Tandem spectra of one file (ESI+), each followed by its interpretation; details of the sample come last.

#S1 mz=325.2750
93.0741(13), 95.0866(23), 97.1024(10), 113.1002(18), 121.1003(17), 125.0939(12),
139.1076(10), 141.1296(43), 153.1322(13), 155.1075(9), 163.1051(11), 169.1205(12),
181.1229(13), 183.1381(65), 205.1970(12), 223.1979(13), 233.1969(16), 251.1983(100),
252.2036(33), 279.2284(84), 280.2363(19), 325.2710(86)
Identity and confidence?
Low-mass fragments fit 97.1024 C7H13+, 95.0866 C7H11+. tR 7.5 min.

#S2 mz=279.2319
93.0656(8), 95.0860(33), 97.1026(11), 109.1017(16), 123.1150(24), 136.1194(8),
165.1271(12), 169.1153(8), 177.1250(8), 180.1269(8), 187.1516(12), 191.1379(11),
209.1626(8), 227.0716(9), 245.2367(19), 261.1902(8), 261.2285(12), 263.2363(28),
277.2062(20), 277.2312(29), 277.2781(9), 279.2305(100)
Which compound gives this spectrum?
Ion formula probably C18H31O2+. tR 7.5 min.

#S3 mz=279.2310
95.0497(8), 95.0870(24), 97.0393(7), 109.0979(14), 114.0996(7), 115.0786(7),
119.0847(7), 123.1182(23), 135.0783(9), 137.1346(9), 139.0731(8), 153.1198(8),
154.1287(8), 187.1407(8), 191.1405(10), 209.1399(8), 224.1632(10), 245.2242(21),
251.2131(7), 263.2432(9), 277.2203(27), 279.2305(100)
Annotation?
Ion formula probably C16H32NaO2+. This ion alone may not settle the call. tR 7.5 min.

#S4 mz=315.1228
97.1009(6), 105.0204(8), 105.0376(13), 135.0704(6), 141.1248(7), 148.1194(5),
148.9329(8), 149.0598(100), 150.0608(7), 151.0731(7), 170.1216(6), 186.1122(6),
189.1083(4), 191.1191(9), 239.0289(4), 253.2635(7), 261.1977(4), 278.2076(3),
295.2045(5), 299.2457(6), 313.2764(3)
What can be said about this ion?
Likely Diethylene glycol dibenzoate, O=C(OCCOCCOC(=O)c1ccccc1)c1ccccc1 (C18H18O5, [M+H]+). This scan alone may not settle the call. Confidence 0.83. tR 7.5 min.
Structure candidates for C18H18O5 [M+H]+, most likely first: Diethylene glycol dibenzoate, O=C(OCCOCCOC(=O)c1ccccc1)c1ccccc1, p=0.83; other, p=0.17
Peak formulas, by exact mass: 149.0598: C9H9O2+; 97.1009: C7H13+

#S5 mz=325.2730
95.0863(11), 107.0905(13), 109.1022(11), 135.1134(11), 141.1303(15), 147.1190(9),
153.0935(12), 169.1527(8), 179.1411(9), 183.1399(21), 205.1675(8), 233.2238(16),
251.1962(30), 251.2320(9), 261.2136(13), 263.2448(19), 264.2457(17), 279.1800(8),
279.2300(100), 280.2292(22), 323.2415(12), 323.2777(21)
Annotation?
Ion formula probably C20H37O3+. This scan alone may not settle the call. tR 7.6 min.

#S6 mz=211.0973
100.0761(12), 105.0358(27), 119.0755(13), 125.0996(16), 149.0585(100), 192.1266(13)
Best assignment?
Likely 2-(2-Hydroxyethoxy)ethyl benzoate, O=C(OCCOCCO)c1ccccc1 (C11H14O4, [M+H]+). Class: Benzene and substituted derivatives. This scan alone may not settle the call. Confidence 0.76. tR 7.6 min.
Structure candidates for C11H14O4 [M+H]+, most likely first: 2-(2-Hydroxyethoxy)ethyl benzoate, O=C(OCCOCCO)c1ccccc1, p=0.76; other, p=0.24
Peak formulas, by exact mass: 149.0585: C9H9O2+ (loss of C2H6O2)

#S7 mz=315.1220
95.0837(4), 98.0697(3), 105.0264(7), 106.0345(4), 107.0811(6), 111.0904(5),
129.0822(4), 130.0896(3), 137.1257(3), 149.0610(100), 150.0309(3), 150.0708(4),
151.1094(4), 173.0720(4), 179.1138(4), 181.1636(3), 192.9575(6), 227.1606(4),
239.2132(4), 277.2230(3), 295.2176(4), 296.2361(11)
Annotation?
[M+H]+ of C18H18O5; best candidate, uncertain: Diethylene glycol dibenzoate, O=C(OCCOCCOC(=O)c1ccccc1)c1ccccc1. This scan alone may not settle the call. Confidence 0.67. tR 7.6 min.
Structure candidates for C18H18O5 [M+H]+, most likely first: Diethylene glycol dibenzoate, O=C(OCCOCCOC(=O)c1ccccc1)c1ccccc1, p=0.67; other, p=0.33
Peak formulas, by exact mass: 149.0610: C9H9O2+

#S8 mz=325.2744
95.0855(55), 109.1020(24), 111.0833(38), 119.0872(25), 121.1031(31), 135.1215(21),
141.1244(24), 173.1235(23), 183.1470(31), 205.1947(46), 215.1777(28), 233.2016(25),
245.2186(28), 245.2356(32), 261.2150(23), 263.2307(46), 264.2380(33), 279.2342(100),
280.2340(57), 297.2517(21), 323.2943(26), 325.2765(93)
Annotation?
Ion formula probably C20H37O3+. This scan alone may not settle the call. Some main peaks are unassigned, so the spectrum may be mixed. tR 7.6 min.

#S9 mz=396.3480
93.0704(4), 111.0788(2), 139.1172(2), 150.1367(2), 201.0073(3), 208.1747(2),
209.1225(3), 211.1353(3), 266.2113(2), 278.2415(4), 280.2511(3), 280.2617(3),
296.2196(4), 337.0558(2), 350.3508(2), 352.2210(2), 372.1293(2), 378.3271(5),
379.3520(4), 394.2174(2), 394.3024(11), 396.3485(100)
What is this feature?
Ion formula probably C24H46NO3+. This scan alone may not settle the call. tR 7.6 min.

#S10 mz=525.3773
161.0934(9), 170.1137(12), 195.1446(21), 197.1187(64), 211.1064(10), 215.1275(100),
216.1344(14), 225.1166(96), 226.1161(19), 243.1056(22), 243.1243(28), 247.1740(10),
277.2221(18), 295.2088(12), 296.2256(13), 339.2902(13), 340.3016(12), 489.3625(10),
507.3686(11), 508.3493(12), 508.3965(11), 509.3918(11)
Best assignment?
Losses from the precursor: NH3 to 508.3493, H2O to 507.3686. tR 7.6 min.

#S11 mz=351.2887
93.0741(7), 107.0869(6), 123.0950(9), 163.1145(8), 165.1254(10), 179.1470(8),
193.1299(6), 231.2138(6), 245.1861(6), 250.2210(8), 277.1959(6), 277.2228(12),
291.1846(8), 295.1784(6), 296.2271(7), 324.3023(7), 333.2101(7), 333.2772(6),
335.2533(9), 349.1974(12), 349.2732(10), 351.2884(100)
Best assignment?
Ion formula C22H39O3+; adduct and structure open. This scan alone may not settle the call. tR 7.6 min.

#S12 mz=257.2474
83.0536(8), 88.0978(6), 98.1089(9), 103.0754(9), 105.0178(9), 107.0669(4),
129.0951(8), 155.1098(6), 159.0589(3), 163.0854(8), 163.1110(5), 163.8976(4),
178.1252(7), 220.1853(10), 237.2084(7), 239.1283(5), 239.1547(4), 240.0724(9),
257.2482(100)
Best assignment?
Ion formula C16H33O2+; adduct and structure open. This scan alone may not settle the call. tR 7.7 min.

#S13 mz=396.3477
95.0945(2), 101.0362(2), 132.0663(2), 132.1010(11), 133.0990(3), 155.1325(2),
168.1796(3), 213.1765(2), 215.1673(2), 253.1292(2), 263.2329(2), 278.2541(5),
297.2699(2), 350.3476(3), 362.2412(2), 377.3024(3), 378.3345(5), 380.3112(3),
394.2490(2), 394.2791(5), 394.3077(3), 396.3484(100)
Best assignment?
Ion formula C24H46NO3+; adduct and structure open. This scan alone may not settle the call. tR 7.7 min.

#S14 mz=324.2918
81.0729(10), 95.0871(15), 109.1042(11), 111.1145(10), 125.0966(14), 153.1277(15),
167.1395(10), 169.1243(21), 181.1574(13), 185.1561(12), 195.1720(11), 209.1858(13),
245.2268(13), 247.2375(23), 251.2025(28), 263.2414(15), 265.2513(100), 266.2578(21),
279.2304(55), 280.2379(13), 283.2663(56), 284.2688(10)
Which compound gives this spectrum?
Ion formula probably C20H38NO2+. This scan alone may not settle the call. Confidence 0.79. tR 7.7 min.
Peak formulas, by exact mass: 283.2663: C18H35O2+ (loss of C2H3N); 279.2304: C18H31O2+ (loss of C2H7N); 265.2513: C18H33O+ (loss of C2H5NO); 251.2025: C16H27O2+ (loss of C4H11N); 245.2268: C18H29+ (loss of C2H9NO2); 181.1574: C12H21O+; 153.1277: C10H17O+; 125.0966: C8H13O+; 95.0871: C7H11+

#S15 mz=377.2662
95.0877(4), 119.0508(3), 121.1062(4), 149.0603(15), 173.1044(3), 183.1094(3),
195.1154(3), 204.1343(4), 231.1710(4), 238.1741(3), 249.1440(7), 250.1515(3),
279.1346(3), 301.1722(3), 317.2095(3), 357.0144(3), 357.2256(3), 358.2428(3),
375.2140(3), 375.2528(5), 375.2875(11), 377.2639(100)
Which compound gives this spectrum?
Ion formula probably C21H38NaO4+. This ion alone may not settle the call. tR 7.7 min.

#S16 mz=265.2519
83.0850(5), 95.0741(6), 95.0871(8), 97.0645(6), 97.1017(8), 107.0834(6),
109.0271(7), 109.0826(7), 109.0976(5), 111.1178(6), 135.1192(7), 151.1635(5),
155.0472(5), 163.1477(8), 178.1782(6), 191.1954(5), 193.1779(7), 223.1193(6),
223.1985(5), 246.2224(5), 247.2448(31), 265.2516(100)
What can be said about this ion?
Probably FA 18:1, C18H34O2, as [M+H-H2O]+. tR 7.8 min.

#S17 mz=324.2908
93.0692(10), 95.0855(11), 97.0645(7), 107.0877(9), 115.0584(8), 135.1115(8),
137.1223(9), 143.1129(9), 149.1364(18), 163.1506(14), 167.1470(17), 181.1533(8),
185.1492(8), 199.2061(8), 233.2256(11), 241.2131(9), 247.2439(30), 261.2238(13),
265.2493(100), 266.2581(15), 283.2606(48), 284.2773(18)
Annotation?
Ion formula probably C20H38NO2+. tR 7.8 min.

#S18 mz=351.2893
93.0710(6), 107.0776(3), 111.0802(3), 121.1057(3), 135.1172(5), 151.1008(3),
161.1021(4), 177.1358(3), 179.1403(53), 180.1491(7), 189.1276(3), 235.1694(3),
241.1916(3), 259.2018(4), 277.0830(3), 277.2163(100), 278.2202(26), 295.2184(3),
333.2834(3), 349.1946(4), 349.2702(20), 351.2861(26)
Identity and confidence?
A weak lead: FA 18:3;O ester of butanol, C22H38O3, [M+H]+. Confidence 0.56. tR 7.8 min.
Peak formulas, by exact mass: 351.2861: precursor; 277.2163: C18H29O2+ (loss of C4H10O); 135.1172: C10H15+; 93.0710: C7H9+

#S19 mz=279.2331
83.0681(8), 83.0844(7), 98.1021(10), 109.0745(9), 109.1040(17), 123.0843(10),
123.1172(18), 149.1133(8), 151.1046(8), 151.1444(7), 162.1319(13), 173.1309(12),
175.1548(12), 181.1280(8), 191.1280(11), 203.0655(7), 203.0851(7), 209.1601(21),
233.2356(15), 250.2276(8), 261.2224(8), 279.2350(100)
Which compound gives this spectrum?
Ion formula probably C18H31O2+. This scan alone may not settle the call. tR 7.8 min.

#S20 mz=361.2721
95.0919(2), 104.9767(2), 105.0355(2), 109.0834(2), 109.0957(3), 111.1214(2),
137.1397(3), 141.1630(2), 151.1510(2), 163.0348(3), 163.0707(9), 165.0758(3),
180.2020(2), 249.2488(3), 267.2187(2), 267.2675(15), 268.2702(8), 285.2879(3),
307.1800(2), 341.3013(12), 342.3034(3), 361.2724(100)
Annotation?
Ion formula probably C21H38NaO3+. This ion alone may not settle the call. tR 7.8 min.

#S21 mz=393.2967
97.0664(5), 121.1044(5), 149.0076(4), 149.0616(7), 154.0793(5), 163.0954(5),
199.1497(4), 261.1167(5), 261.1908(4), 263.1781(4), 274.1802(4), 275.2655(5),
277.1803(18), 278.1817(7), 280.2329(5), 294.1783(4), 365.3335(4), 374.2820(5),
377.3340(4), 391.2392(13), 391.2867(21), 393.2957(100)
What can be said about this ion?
Ion formula probably C24H41O4+. This scan alone may not settle the call. tR 7.8 min.

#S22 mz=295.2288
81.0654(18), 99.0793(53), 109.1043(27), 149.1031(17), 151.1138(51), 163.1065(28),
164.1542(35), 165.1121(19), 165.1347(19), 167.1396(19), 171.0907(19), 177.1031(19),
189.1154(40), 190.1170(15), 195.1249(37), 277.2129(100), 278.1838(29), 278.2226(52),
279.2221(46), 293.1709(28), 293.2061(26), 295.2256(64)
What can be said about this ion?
Ion formula probably C18H31O3+. This scan alone may not settle the call. Some main peaks are unassigned, so the spectrum may be mixed. tR 7.9 min.

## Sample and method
Source: Homo sapiens
Instrument: maXis
Preparation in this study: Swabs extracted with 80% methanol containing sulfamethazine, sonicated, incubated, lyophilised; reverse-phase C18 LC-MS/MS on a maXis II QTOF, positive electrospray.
Extract: 80% methanol
Clinical group: deceased
Material: skin swab
Treatment: decomposition of donor body outdoors
Method: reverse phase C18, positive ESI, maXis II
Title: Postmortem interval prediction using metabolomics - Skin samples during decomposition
